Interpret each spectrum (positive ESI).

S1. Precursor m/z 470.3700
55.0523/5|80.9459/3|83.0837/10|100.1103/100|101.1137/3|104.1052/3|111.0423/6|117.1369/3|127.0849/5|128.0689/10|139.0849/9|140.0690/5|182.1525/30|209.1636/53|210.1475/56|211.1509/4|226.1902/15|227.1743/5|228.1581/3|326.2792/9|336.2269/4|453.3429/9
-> Ion C24H48N5O4+, likely [M+H]+ of C24H47N5O4; structure open. CE 50.

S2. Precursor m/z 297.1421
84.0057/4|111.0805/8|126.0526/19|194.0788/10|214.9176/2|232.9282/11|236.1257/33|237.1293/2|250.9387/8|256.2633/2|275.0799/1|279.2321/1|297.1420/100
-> Ion C12H22N2NaO5+, likely [M+Na]+ of C12H22N2O5; structure open. CE 20.
Ranked candidates for C12H22N2O5 [M+Na]+: CC(=O)CC(C)(COC(N)=O)COC(=O)NC(C)C (in silico): 0.13; not listed: 0.87

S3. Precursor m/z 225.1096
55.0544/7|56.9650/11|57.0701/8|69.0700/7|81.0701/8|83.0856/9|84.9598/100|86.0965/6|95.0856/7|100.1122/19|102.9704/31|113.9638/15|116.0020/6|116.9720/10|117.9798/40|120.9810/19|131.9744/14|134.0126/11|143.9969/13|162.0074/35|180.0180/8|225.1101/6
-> Ion formula probably C10H18NaO4+. The call may need more than this one scan. Some main peaks are unassigned, so the spectrum may be mixed. CE 30.

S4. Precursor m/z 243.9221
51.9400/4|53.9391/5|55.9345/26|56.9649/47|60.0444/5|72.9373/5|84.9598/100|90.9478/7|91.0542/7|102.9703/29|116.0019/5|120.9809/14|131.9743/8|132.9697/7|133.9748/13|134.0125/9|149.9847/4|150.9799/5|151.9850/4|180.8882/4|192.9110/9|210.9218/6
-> Reads as inorganic or metal-containing ion. CE 50.

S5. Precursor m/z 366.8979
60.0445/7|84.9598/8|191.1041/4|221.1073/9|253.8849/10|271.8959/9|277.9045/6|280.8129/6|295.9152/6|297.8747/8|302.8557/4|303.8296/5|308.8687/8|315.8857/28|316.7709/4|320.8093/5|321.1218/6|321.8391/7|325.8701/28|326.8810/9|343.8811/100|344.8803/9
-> Reads as inorganic or metal-containing ion. CE 25.

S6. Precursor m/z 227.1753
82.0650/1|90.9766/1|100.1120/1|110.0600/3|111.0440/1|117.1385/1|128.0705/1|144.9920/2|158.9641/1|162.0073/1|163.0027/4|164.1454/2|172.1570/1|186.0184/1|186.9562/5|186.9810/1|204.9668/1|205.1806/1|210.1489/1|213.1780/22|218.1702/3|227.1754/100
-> The ion is C12H23N2O2+. A better scan would help confirm this. CE 10.

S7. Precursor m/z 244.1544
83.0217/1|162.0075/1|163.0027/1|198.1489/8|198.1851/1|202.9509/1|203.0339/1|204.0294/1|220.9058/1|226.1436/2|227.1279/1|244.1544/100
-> Losses from the precursor: H2O to 226.1436, CH2O2 to 198.1489. Ion formula probably C12H22NO4+. CE 10.

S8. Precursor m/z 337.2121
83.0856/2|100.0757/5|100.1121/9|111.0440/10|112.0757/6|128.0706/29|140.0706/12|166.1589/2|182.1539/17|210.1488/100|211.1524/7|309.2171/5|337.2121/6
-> Ion C18H29N2O4+, likely [M+H]+ of C18H28N2O4; structure open. CE 25.

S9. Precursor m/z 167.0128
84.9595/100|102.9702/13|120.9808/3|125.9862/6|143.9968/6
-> Probably not a sample metabolite as such: manganese adduct ion, MnC6H10NO+. CE 20.

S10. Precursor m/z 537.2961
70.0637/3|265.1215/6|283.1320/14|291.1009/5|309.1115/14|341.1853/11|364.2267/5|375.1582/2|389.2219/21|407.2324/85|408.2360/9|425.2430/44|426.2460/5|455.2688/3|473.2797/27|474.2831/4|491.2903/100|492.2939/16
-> Losses from the precursor: CH2O2 to 491.2903, CH2O2 + H2O to 473.2797. Peaks explained: 491.2903 C30H39N2O4+, 425.2430 C25H33N2O4+, 407.2324 C25H31N2O3+. Ion formula probably C31H41N2O6+. CE 50.

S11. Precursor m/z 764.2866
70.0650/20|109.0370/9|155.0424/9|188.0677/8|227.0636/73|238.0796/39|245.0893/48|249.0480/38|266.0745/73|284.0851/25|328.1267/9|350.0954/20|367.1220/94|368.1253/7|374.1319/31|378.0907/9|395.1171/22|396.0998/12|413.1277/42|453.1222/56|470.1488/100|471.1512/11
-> Tentatively NC(=O)CC(N)C(=O)NC(CCC(=O)O)C(=O)NC(CCC(=O)O)C(=O)NCC(=O)NC(Cc1ccccc1)C(=O)NC(Cc1ccccc1)C(=O)O or a related isomer (C34H43N7O12, [M+Na]+). This ion alone may not settle the call. CE 50.

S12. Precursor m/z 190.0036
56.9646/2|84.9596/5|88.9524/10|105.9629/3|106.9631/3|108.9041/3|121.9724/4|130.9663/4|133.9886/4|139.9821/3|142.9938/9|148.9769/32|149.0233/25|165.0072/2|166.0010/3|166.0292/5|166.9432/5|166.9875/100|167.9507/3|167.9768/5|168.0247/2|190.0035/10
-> Reads as inorganic or metal-containing ion. CE 20.

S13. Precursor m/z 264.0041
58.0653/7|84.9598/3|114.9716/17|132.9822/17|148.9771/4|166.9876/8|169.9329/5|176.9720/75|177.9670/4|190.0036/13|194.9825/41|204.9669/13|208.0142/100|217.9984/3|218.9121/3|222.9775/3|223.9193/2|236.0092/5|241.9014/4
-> Reads as inorganic or metal-containing ion. CE 25.

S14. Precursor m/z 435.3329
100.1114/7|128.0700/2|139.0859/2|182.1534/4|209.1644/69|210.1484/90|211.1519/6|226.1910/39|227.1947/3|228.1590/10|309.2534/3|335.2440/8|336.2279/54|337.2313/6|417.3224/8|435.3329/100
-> Assigned ions: 210.1484 C12H20NO2+, 209.1644 C12H21N2O+. Ion C24H43N4O3+, likely [M+H]+ of C24H42N4O3; structure open. CE 25.

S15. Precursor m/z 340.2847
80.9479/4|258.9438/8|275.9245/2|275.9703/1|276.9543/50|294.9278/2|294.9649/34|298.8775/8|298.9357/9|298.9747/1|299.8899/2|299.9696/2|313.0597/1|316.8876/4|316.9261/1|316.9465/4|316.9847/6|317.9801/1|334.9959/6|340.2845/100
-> Ion formula probably C20H38NO3+. CE 10.

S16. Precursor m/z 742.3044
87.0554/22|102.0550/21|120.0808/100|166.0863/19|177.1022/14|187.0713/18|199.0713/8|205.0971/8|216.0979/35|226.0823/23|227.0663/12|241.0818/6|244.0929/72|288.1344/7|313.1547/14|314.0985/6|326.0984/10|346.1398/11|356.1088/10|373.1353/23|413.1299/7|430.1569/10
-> [M+H]+ of C34H43N7O12; probably NC(=O)CC(N)C(=O)NC(CCC(=O)O)C(=O)NC(CCC(=O)O)C(=O)NCC(=O)NC(Cc1ccccc1)C(=O)NC(Cc1ccccc1)C(=O)O or a near isomer. CE 30.
Ranked candidates for C34H43N7O12 [M+H]+: NC(=O)CC(N)C(=O)NC(CCC(=O)O)C(=O)NC(CCC(=O)O)C(=O)NCC(=O)NC(Cc1ccccc1)C(=O)NC(Cc1ccccc1)C(=O)O: 0.73; not listed: 0.27

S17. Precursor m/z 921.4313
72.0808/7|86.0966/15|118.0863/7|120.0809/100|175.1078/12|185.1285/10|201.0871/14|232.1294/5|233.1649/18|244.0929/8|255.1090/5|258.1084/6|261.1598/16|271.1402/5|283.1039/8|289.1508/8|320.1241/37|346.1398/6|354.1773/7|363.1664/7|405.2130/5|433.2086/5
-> Ion C40H61N10O15+, likely [M+H]+ of C40H60N10O15; structure open. CE 30.

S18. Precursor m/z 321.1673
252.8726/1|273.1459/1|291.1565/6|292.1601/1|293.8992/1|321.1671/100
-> Losses from the precursor: CH2O to 291.1565. Ion C16H26NaO5+, likely [M+Na]+ of C16H26O5; structure open. CE 20.

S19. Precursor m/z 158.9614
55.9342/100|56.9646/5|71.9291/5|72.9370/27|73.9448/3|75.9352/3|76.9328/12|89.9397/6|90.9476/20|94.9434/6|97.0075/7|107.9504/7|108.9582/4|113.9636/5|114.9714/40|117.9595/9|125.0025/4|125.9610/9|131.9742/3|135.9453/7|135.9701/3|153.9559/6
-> Reads as inorganic or metal-containing ion. CE 30.

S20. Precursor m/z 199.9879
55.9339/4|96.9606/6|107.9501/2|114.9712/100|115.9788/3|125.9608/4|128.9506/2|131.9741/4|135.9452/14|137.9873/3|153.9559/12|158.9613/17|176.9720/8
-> Reads as inorganic or metal-containing ion. CE 20.

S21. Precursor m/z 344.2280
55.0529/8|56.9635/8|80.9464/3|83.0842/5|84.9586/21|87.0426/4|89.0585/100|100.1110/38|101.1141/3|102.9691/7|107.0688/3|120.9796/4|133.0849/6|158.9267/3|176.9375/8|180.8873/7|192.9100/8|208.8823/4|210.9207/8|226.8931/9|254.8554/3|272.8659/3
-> The ion is C14H34NO8+. CE 50.

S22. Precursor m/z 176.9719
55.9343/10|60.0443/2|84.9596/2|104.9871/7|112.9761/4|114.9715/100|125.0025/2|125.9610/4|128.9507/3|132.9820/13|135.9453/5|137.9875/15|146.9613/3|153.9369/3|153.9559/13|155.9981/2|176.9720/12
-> Reads as inorganic or metal-containing ion. CE 20.

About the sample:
Source given for the study: Homo sapiens
Study: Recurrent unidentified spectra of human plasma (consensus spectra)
